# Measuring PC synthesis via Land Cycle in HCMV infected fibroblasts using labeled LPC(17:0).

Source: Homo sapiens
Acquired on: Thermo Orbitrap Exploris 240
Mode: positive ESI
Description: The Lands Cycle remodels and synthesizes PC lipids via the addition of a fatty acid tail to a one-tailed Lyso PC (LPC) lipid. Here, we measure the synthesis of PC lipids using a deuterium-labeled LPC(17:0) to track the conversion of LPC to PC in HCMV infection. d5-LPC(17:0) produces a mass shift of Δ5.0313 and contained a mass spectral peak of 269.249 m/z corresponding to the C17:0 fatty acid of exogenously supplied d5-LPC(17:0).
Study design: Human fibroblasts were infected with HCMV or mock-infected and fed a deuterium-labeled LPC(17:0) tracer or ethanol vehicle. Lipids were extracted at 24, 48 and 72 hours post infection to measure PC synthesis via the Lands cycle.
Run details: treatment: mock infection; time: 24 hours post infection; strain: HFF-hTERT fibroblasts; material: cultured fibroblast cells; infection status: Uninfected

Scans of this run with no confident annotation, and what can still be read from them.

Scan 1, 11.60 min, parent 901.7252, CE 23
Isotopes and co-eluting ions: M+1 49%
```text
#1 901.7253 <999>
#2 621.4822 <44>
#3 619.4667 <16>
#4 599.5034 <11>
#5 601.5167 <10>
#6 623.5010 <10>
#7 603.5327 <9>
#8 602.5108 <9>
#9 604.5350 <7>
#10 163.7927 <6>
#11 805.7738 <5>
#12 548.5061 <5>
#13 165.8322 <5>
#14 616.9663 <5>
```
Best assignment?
Fragment formulas: 623.5010 C39H68NaO4+, 603.5327 C37H72NaO4+, 601.5167 C37H70NaO4+, 599.5034 C39H67O4+. Composition C57H98NaO6+; not identified further.

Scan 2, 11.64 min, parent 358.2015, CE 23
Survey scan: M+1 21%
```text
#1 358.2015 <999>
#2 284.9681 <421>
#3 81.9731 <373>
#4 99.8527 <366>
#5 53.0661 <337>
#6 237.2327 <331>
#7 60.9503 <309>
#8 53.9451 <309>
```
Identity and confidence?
Tentative composition C21H28NO4+. This scan alone may not settle the call.

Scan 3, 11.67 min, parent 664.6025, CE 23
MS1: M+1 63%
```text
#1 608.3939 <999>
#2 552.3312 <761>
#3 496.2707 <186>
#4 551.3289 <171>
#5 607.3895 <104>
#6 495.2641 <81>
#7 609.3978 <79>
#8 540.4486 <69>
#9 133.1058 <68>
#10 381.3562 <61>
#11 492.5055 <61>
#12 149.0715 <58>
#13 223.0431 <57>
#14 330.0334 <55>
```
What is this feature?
Tentative composition C45H78NO2+. This ion alone may not settle the call. Much of the strong signal is not assigned to this ion.

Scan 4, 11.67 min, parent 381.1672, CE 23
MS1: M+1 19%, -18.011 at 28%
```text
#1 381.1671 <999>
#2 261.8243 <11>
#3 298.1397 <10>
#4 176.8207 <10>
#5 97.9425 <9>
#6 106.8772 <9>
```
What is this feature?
Tentative composition C21H26NaO5+. This ion alone may not settle the call.

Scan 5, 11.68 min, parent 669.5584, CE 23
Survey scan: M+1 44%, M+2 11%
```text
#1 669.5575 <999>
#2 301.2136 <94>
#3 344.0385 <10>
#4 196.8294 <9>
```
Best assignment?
Tentatively the lipid CE 18:3 (C45H74O2, [M+Na]+). This scan alone may not settle the call. Confidence 0.51.

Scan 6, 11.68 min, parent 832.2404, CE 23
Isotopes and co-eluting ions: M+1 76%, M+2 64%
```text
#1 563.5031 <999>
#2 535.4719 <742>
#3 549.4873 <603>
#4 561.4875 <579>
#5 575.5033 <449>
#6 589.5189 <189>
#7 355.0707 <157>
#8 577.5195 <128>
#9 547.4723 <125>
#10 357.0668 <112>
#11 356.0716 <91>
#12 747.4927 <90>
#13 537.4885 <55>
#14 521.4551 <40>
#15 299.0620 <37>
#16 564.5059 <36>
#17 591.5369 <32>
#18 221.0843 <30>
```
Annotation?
Reads as siloxane background ion. This scan alone may not settle the call. Confidence 0.93.

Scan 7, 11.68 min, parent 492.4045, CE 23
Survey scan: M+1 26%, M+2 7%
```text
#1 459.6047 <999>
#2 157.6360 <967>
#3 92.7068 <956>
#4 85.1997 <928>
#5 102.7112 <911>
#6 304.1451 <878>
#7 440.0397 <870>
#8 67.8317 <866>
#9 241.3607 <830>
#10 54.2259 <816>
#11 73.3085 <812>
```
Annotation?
Tentative composition C30H54NO4+. This scan alone may not settle the call. Much of the strong signal is not assigned to this ion.

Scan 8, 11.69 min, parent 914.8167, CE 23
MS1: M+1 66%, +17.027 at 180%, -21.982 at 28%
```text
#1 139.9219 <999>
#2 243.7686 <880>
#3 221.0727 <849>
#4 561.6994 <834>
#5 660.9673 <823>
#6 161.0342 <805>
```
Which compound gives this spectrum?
Tentative composition C58H108NO6+. Much of the strong signal is not assigned to this ion.

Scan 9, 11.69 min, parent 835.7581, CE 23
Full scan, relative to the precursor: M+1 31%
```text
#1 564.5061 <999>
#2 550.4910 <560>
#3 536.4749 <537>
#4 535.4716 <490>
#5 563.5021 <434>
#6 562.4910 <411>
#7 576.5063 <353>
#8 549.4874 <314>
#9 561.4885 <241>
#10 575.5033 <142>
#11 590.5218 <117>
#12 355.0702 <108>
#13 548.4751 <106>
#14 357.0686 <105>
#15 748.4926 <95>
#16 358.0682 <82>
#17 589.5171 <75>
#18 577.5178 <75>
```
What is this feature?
Composition C52H100NO6+; not identified further. The selected precursor is its M+1 isotope peak.

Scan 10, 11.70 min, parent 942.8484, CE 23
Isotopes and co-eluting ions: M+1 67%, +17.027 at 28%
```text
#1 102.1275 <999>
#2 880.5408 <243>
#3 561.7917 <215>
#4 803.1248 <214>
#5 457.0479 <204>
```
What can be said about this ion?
Tentative composition C60H112NO6+. Class: Glycerolipids. Confidence 0.90.

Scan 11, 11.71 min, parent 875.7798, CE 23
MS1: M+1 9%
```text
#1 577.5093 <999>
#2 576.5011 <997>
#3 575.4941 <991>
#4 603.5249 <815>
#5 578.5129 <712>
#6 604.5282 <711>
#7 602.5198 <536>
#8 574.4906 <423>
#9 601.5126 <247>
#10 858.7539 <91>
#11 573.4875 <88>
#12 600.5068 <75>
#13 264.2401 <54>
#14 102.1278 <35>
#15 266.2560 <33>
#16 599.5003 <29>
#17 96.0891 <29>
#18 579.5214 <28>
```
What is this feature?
Tentative composition C54H103N2O6+. This ion alone may not settle the call.

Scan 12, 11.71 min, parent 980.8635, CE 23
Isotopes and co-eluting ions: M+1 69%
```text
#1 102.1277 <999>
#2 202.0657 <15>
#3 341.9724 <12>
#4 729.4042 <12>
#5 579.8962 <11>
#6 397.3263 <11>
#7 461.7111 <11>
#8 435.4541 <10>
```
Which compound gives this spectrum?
Tentative composition C63H114NO6+. Confidence 0.74.

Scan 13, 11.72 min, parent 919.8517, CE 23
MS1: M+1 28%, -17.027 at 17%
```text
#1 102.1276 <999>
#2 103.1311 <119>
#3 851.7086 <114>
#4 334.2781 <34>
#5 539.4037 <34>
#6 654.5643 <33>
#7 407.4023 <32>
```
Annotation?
Composition C58H112NO6+; not identified further. The selected precursor is its M+1 isotope peak. Confidence 0.92.

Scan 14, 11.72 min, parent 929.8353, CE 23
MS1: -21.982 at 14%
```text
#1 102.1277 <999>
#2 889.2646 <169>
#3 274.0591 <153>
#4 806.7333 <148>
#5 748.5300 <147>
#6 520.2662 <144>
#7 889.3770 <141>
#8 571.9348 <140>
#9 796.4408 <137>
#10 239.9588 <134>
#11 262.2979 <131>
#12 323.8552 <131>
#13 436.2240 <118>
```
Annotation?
Tentative composition C59H110NO6+. The selected precursor is its M+1 isotope peak.

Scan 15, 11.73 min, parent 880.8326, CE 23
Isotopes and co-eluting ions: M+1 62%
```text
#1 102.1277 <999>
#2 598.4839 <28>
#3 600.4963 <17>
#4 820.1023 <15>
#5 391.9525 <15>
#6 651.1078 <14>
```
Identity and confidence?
Tentative composition C55H110NO6+. Confidence 0.88.

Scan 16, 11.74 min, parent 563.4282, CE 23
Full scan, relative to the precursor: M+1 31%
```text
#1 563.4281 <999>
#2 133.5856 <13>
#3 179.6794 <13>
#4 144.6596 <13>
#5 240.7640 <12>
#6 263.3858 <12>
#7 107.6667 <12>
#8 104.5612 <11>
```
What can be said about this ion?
Composition C32H60NaO6+; not identified further. This ion alone may not settle the call.

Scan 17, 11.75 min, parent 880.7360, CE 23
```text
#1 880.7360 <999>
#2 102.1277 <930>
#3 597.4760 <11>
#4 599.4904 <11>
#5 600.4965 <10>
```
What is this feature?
Tentative composition C54H99NNaO6+. This ion alone may not settle the call. Confidence 0.62. The spectrum may be mixed.

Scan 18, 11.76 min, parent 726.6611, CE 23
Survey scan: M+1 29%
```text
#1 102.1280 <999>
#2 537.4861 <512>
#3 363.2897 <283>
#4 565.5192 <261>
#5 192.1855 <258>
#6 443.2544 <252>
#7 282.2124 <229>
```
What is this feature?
Tentative composition C44H88NO6+. Class: Glycerolipids. Confidence 0.81.

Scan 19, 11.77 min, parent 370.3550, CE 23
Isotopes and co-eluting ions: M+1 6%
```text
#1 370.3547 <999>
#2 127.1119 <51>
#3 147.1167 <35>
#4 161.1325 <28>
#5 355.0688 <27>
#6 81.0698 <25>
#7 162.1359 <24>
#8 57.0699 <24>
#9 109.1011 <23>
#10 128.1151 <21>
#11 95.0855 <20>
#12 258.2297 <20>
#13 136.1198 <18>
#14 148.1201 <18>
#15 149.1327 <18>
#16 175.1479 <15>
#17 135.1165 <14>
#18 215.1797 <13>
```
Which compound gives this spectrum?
Composition C27H45+; not identified further. The selected precursor is its M+1 isotope peak.

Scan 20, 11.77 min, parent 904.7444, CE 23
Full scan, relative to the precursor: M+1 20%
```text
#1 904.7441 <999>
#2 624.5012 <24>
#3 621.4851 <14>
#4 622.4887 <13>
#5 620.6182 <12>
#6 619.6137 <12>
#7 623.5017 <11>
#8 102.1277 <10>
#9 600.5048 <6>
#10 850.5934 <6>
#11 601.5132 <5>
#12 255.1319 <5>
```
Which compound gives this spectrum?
Composition C57H100NaO6+; not identified further. The selected precursor is its M+1 isotope peak.

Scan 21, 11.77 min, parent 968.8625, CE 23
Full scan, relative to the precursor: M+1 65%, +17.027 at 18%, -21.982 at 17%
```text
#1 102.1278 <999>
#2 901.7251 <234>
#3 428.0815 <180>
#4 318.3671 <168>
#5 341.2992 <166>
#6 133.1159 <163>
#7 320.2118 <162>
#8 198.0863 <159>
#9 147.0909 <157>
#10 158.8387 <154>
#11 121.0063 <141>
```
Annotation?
Tentative composition C62H114NO6+. This scan alone may not settle the call. Much of the strong signal is not assigned to this ion.

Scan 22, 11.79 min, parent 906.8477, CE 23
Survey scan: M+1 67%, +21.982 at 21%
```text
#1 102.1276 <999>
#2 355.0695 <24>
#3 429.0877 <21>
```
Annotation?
Tentative composition C57H112NO6+. Class: Glycerolipids. Confidence 0.82.

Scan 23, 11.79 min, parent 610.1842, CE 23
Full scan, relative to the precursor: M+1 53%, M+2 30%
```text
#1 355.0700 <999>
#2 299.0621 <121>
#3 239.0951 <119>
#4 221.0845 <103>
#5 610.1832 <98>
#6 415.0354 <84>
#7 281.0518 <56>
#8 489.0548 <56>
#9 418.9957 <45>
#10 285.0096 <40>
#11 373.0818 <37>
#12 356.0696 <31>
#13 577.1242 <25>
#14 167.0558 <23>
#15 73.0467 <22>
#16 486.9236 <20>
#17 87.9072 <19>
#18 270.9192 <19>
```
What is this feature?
Reads as siloxane background ion. Confidence 0.95.

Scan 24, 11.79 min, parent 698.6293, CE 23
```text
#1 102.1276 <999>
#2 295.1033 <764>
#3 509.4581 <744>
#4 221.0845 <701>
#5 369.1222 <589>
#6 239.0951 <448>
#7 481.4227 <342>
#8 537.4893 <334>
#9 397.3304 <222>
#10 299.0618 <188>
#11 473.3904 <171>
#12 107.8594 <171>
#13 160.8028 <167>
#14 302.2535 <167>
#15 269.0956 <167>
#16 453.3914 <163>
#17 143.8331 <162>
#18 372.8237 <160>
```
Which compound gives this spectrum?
Composition C42H84NO6+; not identified further. The spectrum may be mixed.

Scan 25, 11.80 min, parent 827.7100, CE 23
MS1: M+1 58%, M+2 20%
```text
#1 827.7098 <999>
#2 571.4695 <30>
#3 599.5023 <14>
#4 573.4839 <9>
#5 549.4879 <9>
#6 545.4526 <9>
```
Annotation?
C51H96NaO6+; most likely C51H96O6 as [M+Na]+. No structure assigned. Class: Glycerolipids. This scan alone may not settle the call. Confidence 0.76.
